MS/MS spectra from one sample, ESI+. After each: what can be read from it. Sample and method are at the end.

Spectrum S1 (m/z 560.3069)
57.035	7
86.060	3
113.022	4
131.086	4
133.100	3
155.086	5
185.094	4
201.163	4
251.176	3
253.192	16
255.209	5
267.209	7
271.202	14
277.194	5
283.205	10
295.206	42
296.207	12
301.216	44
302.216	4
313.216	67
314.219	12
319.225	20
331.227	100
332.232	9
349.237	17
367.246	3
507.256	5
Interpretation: Ion C27H46NO11+, likely [M+NH4]+ of C27H42O11; structure open.
Peak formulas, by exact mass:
m/z 507.256 C27H39O9+ loss of 2 H2O + NH3
m/z 349.237 C21H33O4+
m/z 331.227 C21H31O3+
m/z 319.225 C20H31O3+
m/z 301.216 C20H29O2+
m/z 295.206 C21H27O+
m/z 283.205 C20H27O+
m/z 277.194 C21H25+
m/z 255.209 C19H27+
m/z 155.086 C12H11+
m/z 131.086 C10H11+
Candidates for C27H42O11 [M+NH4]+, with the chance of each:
CC12CCC(OC3OC(C(=O)O)C(O)C(O)C3O)CC1CCC1C2C(O)CC2(C)C1CCC2(O)C(=O)CO, p=0.12
Cortolone-3-glucuronide, CC12CC(OC3OC(C(=O)O)C(O)C(O)C3O)CCC1CCC1C2C(=O)CC2(C)C1CCC2(O)C(O)CO, p=0.09
not listed, p=0.79

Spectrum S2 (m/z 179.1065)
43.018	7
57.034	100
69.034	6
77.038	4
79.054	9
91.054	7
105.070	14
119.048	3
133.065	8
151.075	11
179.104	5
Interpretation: Ion C11H15O2+, likely [M+H]+ of C11H14O2; structure open.
Peak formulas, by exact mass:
m/z 179.104 precursor
m/z 151.075 C9H11O2+ loss of C2H4
m/z 133.065 C9H9O+ loss of C2H6O
m/z 105.070 C8H9+ loss of C3H6O2
m/z 91.054 C7H7+ loss of C4H8O2
m/z 79.054 C6H7+
m/z 77.038 C6H5+
m/z 69.034 C4H5O+
m/z 57.034 C3H5O+
m/z 43.018 C2H3O+

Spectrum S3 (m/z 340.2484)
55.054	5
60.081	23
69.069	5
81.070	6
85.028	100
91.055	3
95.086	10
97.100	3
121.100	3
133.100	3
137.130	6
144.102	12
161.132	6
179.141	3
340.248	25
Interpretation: Likely the lipid CAR 12:2 (C19H33NO4, [M+H]+).
Peak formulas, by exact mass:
m/z 340.248 precursor
m/z 161.132 C12H17+
m/z 144.102 C7H14NO2+
m/z 95.086 C7H11+
m/z 85.028 C4H5O2+
m/z 81.070 C6H9+
m/z 69.069 C5H9+
m/z 60.081 C3H10N+
m/z 55.054 C4H7+

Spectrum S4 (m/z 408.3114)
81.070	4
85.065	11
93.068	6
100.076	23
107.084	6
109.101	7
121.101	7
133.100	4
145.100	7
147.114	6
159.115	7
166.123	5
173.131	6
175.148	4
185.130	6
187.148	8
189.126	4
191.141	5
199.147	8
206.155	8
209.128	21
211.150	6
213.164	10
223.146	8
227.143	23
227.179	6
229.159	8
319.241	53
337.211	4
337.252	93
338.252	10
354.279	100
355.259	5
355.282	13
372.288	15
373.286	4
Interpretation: Ion C24H42NO4+, likely [M+H]+ of C24H41NO4; structure open. Class: Steroids and steroid derivatives.
Peak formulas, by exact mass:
m/z 372.288 C24H38NO2+ loss of 2 H2O
m/z 354.279 C24H36NO+ loss of 3 H2O
m/z 337.252 C24H33O+ loss of H9NO3
m/z 319.241 C24H31+ loss of H11NO4
m/z 213.164 C16H21+
m/z 199.147 C15H19+
m/z 187.148 C14H19+
m/z 175.148 C13H19+
m/z 166.123 C10H16NO+
m/z 121.101 C9H13+
m/z 109.101 C8H13+
m/z 100.076 C5H10NO+
m/z 85.065 C5H9O+
m/z 81.070 C6H9+
Candidates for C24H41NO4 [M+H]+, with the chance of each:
CC(CCC(N)=O)C1CCC2C3C(O)CC4CC(O)CCC4(C)C3CC(O)C12C, p=0.45
CC(CCC(=O)O)C1CCC2C3C(O)CC4CC(N)CCC4(C)C3CC(O)C12C, p=0.05
not listed, p=0.50

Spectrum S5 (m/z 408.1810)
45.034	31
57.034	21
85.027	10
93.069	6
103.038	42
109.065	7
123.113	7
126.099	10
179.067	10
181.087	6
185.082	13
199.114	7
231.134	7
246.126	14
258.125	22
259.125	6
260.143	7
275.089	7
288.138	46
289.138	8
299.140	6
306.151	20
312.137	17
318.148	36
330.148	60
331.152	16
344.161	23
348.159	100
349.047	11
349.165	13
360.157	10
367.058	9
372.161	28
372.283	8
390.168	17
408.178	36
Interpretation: Best ion formula, uncertain: C24H26NO5+.
Peak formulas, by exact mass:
m/z 408.178 precursor
m/z 390.168 C24H24NO4+ loss of H2O
m/z 360.157 C23H22NO3+ loss of CH4O2
m/z 348.159 C22H22NO3+ loss of C2H4O2
m/z 344.161 C20H24O5+•
m/z 330.148 C22H20NO2+ loss of C2H6O3
m/z 318.148 C21H20NO2+ loss of C3H6O3
m/z 312.137 C22H18NO+ loss of C2H8O4
m/z 288.138 C20H18NO+
m/z 260.143 C19H18N+
m/z 258.125 C16H18O3+•
m/z 109.065 C7H9O+
m/z 103.038 C4H7O3+
m/z 93.069 C7H9+
m/z 57.034 C3H5O+
m/z 45.034 C2H5O+

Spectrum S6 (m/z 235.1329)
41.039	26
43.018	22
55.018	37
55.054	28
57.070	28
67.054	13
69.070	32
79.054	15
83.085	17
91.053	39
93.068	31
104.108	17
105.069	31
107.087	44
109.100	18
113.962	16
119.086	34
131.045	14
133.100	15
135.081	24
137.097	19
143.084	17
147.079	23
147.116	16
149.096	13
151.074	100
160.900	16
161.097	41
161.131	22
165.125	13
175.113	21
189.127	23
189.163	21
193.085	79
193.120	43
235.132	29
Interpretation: Ion C14H19O3+, likely [M+H]+ of C14H18O3; structure open.
Peak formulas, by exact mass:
m/z 235.132 precursor
m/z 193.085 C11H13O3+ loss of C3H6
m/z 189.127 C13H17O+ loss of CH2O2
m/z 161.097 C11H13O+ loss of C3H6O2
m/z 151.074 C9H11O2+ loss of C5H8O
m/z 149.096 C10H13O+ loss of C4H6O2
m/z 147.116 C11H15+ loss of C3H4O3
m/z 135.081 C9H11O+
m/z 119.086 C9H11+
m/z 105.069 C8H9+
m/z 91.053 C7H7+
m/z 83.085 C6H11+
m/z 79.054 C6H7+
m/z 69.070 C5H9+
m/z 67.054 C5H7+
m/z 57.070 C4H9+
m/z 55.054 C4H7+
m/z 55.018 C3H3O+
m/z 43.018 C2H3O+
m/z 41.039 C3H5+

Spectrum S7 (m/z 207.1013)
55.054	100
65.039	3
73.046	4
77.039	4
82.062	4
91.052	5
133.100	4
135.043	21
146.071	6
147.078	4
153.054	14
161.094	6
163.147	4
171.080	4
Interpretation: Ion C12H15O3+, likely [M+H]+ of C12H14O3; structure open.
Peak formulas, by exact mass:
m/z 171.080 C12H11O+ loss of 2 H2O
m/z 153.054 C8H9O3+ loss of C4H6
m/z 55.054 C4H7+

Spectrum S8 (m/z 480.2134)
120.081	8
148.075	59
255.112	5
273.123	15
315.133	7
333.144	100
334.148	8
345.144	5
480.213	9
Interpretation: Best ion formula, uncertain: C26H30N3O6+.
Peak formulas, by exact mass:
m/z 480.213 precursor
m/z 345.144 C18H21N2O5+
m/z 333.144 C17H21N2O5+
m/z 315.133 C17H19N2O4+
m/z 273.123 C15H17N2O3+
m/z 255.112 C15H15N2O2+
m/z 148.075 C9H10NO+
m/z 120.081 C8H10N+

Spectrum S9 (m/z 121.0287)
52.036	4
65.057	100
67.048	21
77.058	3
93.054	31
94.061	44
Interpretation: Best ion formula, uncertain: C7H5O2+. Possibly formed in the source. Some main peaks are unassigned, so the spectrum may be mixed.

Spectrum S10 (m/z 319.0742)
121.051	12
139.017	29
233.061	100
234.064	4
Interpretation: The ion is C17H16ClO4+. This scan alone may not settle the call.

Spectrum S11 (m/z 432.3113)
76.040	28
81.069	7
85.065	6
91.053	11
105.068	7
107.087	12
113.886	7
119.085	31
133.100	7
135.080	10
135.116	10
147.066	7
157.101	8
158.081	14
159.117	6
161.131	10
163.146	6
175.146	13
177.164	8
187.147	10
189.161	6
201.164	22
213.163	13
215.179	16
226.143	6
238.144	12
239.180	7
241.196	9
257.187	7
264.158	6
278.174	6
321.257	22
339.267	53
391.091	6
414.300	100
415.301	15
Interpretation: [M+H-H2O]+ of C26H43NO5; probably Glycoursodeoxycholic acid, CC(CCC(=O)NCC(=O)O)C1CCC2C3C(O)CC4CC(O)CCC4(C)C3CCC12C or a near isomer.
Peak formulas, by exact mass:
m/z 414.300 C26H40NO3+ loss of H2O
m/z 339.267 C24H35O+ loss of C2H7NO3
m/z 321.257 C24H33+
m/z 278.174 C16H24NO3+
m/z 241.196 C18H25+
m/z 239.180 C18H23+
m/z 238.144 C13H20NO3+
m/z 226.143 C12H20NO3+
m/z 215.179 C16H23+
m/z 213.163 C16H21+
m/z 201.164 C15H21+
m/z 187.147 C14H19+
m/z 177.164 C13H21+
m/z 159.117 C12H15+
m/z 158.081 C7H12NO3+
m/z 157.101 C12H13+
m/z 147.066 C6H11O4+
m/z 135.116 C10H15+
m/z 135.080 C9H11O+
m/z 119.085 C9H11+
m/z 91.053 C7H7+
m/z 85.065 C5H9O+
m/z 81.069 C6H9+
m/z 76.040 C2H6NO2+
Candidates, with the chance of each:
Glycoursodeoxycholic acid, CC(CCC(=O)NCC(=O)O)C1CCC2C3C(O)CC4CC(O)CCC4(C)C3CCC12C as [M+H-H2O]+, p=0.35
CC(CCC(=O)NCC(=O)O)C1CCC2C3CC=C4CC(O)CCC4(C)C3CCC12C as [M+H]+, p=0.09
glycodeoxycholic acid, CC(CCC(=O)NCC(=O)O)C1CCC2C3CCC4CC(O)CCC4(C)C3CC(O)C12C as [M+H-H2O]+, p=0.08
Glycohyodeoxycholic acid, CC(CCC(=O)NCC(=O)O)C1CCC2C3CC(O)C4CC(O)CCC4(C)C3CCC12C as [M+H-H2O]+, p=0.05
not listed, p=0.43

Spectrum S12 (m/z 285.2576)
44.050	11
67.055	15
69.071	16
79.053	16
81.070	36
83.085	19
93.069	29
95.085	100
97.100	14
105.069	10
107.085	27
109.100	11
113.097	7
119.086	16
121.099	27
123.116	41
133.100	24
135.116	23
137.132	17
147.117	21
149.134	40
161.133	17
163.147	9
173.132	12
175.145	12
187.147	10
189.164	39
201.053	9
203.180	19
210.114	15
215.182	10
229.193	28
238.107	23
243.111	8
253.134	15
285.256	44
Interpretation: Best ion formula, uncertain: C21H33+.
Peak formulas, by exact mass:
m/z 285.256 precursor
m/z 189.164 C14H21+ loss of C7H12
m/z 173.132 C13H17+
m/z 163.147 C12H19+
m/z 161.133 C12H17+
m/z 147.117 C11H15+
m/z 137.132 C10H17+
m/z 135.116 C10H15+
m/z 123.116 C9H15+
m/z 119.086 C9H11+
m/z 109.100 C8H13+
m/z 107.085 C8H11+
m/z 105.069 C8H9+
m/z 95.085 C7H11+
m/z 93.069 C7H9+
m/z 83.085 C6H11+
m/z 81.070 C6H9+
m/z 79.053 C6H7+
m/z 69.071 C5H9+
m/z 67.055 C5H7+

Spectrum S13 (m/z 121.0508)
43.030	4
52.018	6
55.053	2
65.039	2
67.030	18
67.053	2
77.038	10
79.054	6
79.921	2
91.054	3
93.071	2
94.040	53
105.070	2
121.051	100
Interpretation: Likely Purine, c1ncc2nc[nH]c2n1 (C5H4N4, [M+H]+).
Peak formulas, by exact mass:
m/z 121.051 precursor
m/z 94.040 C4H4N3+ loss of HCN
m/z 67.030 C3H3N2+ loss of C2H2N2
m/z 52.018 C3H2N+ loss of C2H3N3
Candidates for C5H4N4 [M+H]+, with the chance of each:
Purine, c1ncc2nc[nH]c2n1, p=0.83
not listed, p=0.17

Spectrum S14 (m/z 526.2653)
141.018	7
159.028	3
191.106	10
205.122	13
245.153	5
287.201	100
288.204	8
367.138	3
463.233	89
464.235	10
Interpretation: Ion C26H40NO10+, likely [M+NH4]+ of C26H36O10; structure open. Class: Prenol lipids.
Peak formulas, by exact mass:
m/z 463.233 C25H35O8+ loss of CH5NO2
m/z 287.201 C19H27O2+
m/z 245.153 C16H21O2+
m/z 205.122 C13H17O2+
m/z 191.106 C12H15O2+
m/z 141.018 C6H5O4+

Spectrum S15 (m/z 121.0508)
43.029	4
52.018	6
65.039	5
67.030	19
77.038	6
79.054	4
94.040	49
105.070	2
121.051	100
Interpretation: Likely Purine, c1ncc2nc[nH]c2n1 (C5H4N4, [M+H]+).
Peak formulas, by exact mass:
m/z 121.051 precursor
m/z 94.040 C4H4N3+ loss of HCN
m/z 67.030 C3H3N2+ loss of C2H2N2
m/z 52.018 C3H2N+ loss of C2H3N3
Candidates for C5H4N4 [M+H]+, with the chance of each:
Purine, c1ncc2nc[nH]c2n1, p=0.84
not listed, p=0.16

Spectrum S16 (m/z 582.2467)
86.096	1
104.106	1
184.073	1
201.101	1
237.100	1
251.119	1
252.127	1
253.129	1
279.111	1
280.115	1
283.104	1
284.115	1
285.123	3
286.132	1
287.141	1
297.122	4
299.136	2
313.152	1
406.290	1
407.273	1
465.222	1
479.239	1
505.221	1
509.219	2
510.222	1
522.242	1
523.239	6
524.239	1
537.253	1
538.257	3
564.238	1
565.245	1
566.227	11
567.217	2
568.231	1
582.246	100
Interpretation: Losses from the precursor: CO2 to 538.257. Fragments with one fitting formula: 104.106 C5H14NO+, 86.096 C5H12N+.

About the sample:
Sample origin: Homo sapiens
Mass spectrometer: 6545 Q-TOF LC/MS
Dose: 30 uL injection
Study: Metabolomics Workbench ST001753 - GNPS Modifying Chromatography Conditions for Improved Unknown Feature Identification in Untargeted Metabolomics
Tags: GNPS
